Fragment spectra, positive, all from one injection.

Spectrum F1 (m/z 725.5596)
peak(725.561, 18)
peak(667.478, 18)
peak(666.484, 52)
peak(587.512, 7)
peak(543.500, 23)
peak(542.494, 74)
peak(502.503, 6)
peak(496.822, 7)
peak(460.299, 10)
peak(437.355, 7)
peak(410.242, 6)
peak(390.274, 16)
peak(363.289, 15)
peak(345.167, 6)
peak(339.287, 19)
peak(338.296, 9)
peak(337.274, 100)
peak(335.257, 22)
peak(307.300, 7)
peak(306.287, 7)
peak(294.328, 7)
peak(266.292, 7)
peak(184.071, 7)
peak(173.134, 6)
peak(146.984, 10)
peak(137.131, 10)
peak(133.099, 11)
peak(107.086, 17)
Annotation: A weak lead: SM 36:3;O3, C41H79N2O7P, [M+H-H2O]+. RT = 8.8 min.
Peaks: 107.086 C8H11+ | 146.984 C4H4O4P+ | 307.300 C21H39O+ | 335.257 C21H35O3+ | 337.274 C21H37O3+ | 363.289 C23H39O3+ | 542.494 C36H64NO2+ | 666.484 C38H69NO6P+ | 725.561 precursor

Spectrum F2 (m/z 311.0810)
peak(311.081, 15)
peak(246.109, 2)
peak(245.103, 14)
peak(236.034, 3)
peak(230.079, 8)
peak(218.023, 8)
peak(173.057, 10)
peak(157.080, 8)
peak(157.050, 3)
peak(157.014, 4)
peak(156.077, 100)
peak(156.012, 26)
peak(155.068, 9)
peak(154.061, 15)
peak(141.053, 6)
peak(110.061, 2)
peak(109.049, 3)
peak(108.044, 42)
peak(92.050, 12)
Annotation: Likely Sulfadimethoxine, COc1cc(NS(=O)(=O)c2ccc(N)cc2)nc(OC)n1 (C12H14N4O4S, [M+H]+). RT = 3.9 min.
Structure candidates for C12H14N4O4S [M+H]+, most likely first: Sulfadimethoxine, COc1cc(NS(=O)(=O)c2ccc(N)cc2)nc(OC)n1 (79%) | sulphamoprine, COc1cc(OC)nc(NS(=O)(=O)c2ccc(N)cc2)n1 (9%) | Sulfadoxine, COc1ncnc(NS(=O)(=O)c2ccc(N)cc2)c1OC (5%) | not listed (7%)
Peaks: 92.050 C6H6N+ (*c1ccc(N)cc1) | 108.044 C6H6NO+ | 154.061 C6H8N3O2+ (*Nc1cc(OC)nc(OC)n1) | 156.012 C6H6NO2S+ (*S(=O)(=O)c1ccc(N)cc1) | 156.077 C6H10N3O2+ (*Nc1cc(OC)nc(OC)n1) | 218.023 C6H8N3O4S+ (*S(=O)(=O)Nc1cc(OC)nc(OC)n1) | 245.103 C12H13N4O2+ | 311.081 precursor

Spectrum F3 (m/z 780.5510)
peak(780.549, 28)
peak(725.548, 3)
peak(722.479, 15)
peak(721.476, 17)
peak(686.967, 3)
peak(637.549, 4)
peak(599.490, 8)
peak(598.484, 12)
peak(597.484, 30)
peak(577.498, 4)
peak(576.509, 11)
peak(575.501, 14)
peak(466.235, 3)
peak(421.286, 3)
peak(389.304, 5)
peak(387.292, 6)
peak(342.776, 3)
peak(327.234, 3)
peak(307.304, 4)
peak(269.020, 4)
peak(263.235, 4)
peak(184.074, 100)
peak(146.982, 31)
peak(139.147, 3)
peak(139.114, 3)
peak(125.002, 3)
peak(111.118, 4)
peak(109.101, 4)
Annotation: Best ion formula, uncertain: C42H80NNaO8P+. Likely class: Glycerophospholipids. RT = 8.6 min.
Peaks: 109.101 C8H13+ | 146.982 C2H5NaO4P+ | 263.235 C16H32NaO+ | 389.304 C25H41O3+ | 575.501 C35H68NaO4+ | 721.476 C39H71NaO8P+ | 780.549 precursor

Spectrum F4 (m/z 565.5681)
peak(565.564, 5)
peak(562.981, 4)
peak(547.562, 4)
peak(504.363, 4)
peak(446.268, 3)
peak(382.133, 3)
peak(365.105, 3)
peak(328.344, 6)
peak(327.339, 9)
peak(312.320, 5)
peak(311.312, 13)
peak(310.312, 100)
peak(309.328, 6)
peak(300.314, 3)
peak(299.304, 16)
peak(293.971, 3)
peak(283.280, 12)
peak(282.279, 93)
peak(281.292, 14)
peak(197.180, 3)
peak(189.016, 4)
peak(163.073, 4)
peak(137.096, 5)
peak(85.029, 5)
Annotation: The ion is C36H73N2O2+. A better scan would help confirm this. RT = 9.1 min

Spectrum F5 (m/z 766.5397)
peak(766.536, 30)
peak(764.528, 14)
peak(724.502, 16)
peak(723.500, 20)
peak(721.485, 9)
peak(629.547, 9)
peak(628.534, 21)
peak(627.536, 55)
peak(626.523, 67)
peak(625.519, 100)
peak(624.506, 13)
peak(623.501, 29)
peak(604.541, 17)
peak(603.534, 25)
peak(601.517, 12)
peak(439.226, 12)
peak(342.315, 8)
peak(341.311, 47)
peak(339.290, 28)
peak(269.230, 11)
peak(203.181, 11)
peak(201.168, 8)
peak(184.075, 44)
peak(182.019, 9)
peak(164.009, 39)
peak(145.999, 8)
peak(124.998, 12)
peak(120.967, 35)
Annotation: Best ion formula, uncertain: C43H77NO8P+. RT = 9.3 min.
Peaks: 184.075 C12H10NO+ | 339.290 C21H39O3+ | 439.226 C23H36O6P+ | 601.517 C39H69O4+ | 603.534 C39H71O4+ | 623.501 C34H72O7P+ | 625.519 C41H69O4+ | 627.536 C41H71O4+ | 724.502 C41H73O8P+• | 766.536 precursor

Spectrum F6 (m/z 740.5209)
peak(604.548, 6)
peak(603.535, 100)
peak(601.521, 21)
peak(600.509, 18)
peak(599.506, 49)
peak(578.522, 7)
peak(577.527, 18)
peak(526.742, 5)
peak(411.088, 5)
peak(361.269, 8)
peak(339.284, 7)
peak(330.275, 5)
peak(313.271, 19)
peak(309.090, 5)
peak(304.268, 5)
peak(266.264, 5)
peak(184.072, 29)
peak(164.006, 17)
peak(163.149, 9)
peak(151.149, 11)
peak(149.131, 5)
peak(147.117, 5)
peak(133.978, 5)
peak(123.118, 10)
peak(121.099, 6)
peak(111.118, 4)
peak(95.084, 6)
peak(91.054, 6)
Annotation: The ion is C41H75NO8P+. RT = 8.5 min

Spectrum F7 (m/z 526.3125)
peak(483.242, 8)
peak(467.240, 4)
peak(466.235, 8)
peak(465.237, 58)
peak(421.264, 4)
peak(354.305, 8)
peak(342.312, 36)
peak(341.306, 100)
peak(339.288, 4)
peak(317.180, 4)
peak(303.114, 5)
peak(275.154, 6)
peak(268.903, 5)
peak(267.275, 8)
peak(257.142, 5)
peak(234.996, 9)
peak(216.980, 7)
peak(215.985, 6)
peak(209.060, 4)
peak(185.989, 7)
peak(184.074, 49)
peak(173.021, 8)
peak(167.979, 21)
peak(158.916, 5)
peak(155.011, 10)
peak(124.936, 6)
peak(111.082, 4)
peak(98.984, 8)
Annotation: A weak lead: LPS 18:0, C24H48NO9P, [M+H]+. RT = 7.1 min.
Peaks: 98.984 H4O4P+ | 155.011 C3H8O5P+ | 173.021 C3H10O6P+ | 184.074 C5H15NO4P+ | 209.060 C14H9O2+ | 341.306 C21H41O3+

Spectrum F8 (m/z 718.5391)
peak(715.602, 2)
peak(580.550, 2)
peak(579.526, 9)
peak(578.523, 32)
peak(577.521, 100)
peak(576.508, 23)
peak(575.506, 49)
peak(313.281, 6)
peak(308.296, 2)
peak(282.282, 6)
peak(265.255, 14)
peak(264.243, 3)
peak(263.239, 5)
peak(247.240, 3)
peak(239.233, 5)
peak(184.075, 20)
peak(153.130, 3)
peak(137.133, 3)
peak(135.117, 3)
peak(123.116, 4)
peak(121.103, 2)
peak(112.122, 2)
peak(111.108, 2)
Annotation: The ion is C39H77NO8P+. Likely class: Glycerophospholipids. A better scan would help confirm this. RT = 9.1 min.
Peaks: 184.075 C12H10NO+ | 575.506 C37H67O4+ | 577.521 C37H69O4+

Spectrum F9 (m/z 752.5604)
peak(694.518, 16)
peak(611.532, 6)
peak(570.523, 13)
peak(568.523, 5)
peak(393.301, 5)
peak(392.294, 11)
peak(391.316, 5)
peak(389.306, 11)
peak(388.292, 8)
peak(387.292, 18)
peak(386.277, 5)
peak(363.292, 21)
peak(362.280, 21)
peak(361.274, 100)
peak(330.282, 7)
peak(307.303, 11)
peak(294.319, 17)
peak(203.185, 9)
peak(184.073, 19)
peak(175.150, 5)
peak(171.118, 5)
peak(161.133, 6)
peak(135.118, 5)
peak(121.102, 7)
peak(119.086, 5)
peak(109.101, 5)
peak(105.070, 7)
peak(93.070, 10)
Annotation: C43H79NO7P+; most likely C43H78NO7P as [M+H]+. No structure assigned. RT = 9.3 min.
Peaks: 93.070 C7H9+ | 105.070 C8H9+ | 109.101 C8H13+ | 119.086 C9H11+ | 135.118 C10H15+ | 161.133 C12H17+ | 184.073 C5H15NO4P+ | 361.274 C23H37O3+ | 363.292 C26H37N+• | 387.292 C28H37N+• | 389.306 C25H41O3+ | 392.294 C27H38NO+ | 570.523 C38H68NO2+ | 694.518 C40H73NO6P+

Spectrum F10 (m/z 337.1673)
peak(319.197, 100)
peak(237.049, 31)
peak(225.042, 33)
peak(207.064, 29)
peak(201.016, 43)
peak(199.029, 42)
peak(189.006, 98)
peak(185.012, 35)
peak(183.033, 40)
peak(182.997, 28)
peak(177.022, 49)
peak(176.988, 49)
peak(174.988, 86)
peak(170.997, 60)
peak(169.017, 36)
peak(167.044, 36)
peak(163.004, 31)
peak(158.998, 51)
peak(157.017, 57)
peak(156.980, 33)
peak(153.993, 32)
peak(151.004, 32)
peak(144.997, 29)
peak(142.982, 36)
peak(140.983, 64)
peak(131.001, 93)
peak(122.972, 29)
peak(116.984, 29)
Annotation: Likely metal adduct ion. A better scan would help confirm this. RT = 8.1 min

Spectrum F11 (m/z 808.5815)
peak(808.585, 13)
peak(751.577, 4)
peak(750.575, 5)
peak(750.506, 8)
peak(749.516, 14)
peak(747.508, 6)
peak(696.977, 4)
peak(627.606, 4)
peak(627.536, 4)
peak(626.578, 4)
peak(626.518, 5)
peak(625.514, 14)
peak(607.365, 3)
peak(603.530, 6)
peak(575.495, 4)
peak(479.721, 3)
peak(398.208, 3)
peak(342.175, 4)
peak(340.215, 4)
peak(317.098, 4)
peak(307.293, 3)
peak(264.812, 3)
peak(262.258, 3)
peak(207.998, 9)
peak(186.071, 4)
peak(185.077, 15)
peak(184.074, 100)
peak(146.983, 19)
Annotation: Best ion formula, uncertain: C44H84NNaO8P+. Likely class: Glycerophospholipids. RT = 8.5 min.
Peaks: 146.983 C2H5NaO4P+ | 207.998 C3H8NNaO6P+ | 750.506 C40H74NNaO8P+ | 750.575 C42H82NNaO6P+ | 808.585 precursor

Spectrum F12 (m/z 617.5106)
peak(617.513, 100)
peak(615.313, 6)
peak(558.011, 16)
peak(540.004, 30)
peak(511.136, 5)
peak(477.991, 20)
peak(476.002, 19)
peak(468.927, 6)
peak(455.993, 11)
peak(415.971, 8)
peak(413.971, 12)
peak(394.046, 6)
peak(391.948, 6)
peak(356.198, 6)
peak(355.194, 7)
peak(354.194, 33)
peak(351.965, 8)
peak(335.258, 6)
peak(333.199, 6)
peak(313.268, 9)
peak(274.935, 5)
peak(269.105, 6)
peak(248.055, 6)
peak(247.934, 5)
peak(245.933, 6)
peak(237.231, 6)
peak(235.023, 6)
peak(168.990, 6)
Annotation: Best ion formula, uncertain: C37H70NaO5+. A better scan would help confirm this. Some main peaks are unassigned, so the spectrum may be mixed. RT = 8.6 min

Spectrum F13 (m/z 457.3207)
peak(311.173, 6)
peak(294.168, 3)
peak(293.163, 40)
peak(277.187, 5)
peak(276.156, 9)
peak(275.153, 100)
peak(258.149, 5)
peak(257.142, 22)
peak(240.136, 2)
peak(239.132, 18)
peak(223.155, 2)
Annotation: Ranked ion formulas (unconfirmed): C23H45N4O3S+ 0.12. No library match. RT = 7.0 min

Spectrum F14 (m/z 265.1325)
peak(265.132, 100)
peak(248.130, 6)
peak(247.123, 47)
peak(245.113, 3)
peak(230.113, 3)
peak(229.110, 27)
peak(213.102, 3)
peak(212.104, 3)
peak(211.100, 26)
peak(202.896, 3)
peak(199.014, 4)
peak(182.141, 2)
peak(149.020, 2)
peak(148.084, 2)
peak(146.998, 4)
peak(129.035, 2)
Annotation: Precursor loses H2O to 247.123, 3 H2O to 211.100. Formula: undetermined. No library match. RT = 6.1 min

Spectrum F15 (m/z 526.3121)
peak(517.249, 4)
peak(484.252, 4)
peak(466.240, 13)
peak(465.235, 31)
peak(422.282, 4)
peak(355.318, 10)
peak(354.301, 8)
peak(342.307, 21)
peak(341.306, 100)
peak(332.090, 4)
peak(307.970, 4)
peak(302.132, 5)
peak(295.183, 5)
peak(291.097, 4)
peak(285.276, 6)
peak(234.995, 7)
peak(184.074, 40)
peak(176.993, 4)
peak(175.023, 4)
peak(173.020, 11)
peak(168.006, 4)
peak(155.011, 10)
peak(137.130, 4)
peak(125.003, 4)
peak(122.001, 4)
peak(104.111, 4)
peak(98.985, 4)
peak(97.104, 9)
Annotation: A weak lead: LPS 18:0, C24H48NO9P, [M+H]+. RT = 7.1 min.
Peaks: 122.001 C2H5NO3P+ | 155.011 C3H8O5P+ | 173.020 C3H10O6P+ | 175.023 C6H7O6+ | 184.074 C5H15NO4P+ | 341.306 C21H41O3+ | 354.301 C21H40NO3+

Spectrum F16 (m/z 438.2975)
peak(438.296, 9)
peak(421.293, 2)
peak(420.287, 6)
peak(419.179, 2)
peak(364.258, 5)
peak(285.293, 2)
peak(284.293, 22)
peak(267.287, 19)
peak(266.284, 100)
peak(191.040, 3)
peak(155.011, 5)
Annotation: A weak lead: LPE O-16:1, C21H44NO6P, [M+H]+. A better scan would help confirm this. RT = 6.7 min.
Peaks: 155.011 C3H8O5P+ | 266.284 C18H36N+ | 420.287 C21H43NO5P+ | 438.296 precursor

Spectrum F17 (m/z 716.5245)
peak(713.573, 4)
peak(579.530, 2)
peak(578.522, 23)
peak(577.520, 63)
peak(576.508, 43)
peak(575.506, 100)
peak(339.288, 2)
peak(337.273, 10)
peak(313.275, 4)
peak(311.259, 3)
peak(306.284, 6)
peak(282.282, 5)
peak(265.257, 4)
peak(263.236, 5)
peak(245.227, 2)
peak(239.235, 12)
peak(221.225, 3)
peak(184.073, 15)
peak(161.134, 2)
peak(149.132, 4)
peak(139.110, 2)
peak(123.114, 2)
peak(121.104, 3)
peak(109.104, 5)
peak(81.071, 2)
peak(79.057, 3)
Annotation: The ion is C39H75NO8P+. Likely class: Glycerophospholipids. A better scan would help confirm this. RT = 9.1 min.
Peaks: 184.073 C5H15NO4P+ | 263.236 C18H31O+ | 313.275 C19H37O3+ | 337.273 C21H37O3+ | 575.506 C37H67O4+ | 577.520 C37H69O4+

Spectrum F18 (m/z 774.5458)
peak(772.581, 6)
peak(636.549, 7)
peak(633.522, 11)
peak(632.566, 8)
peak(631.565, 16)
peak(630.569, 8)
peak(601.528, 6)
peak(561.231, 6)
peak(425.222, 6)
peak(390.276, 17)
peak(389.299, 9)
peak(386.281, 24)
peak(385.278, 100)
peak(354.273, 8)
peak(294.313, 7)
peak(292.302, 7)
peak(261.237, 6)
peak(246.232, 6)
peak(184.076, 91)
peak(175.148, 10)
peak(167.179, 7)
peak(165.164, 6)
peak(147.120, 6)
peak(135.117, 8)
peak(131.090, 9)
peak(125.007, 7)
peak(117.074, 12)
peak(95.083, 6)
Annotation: The ion is C45H77NO7P+. Likely class: Glycerophospholipids. A better scan would help confirm this. RT = 9.0 min.
Peaks: 135.117 C10H15+ | 165.164 C12H21+ | 167.179 C12H23+ | 175.148 C13H19+ | 184.076 C12H10NO+ | 385.278 C28H35N+• | 390.276 C20H41NO4P+ | 631.565 C41H75O4+

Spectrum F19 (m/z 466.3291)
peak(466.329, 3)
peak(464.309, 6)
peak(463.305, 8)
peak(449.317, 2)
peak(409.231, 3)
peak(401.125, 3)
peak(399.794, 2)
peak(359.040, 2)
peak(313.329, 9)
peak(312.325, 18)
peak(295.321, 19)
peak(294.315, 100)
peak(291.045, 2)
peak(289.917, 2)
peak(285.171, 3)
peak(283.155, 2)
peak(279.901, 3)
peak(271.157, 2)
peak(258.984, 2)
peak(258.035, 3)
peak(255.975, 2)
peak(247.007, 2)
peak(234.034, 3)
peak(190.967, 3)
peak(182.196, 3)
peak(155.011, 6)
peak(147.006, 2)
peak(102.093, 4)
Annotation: Likely the lipid LPE O-18:1 (C23H48NO6P, [M+H]+). A better scan would help confirm this. RT = 7.3 min.
Peaks: 155.011 C3H8O5P+ | 294.315 C20H40N+ | 466.329 precursor

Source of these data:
Organism or sample type: Homo sapiens
Instrument: maXis
Method: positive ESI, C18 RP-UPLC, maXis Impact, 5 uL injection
Extract: methanol-water (4:1)
Material: breast milk
Clinical group: healthy
MassIVE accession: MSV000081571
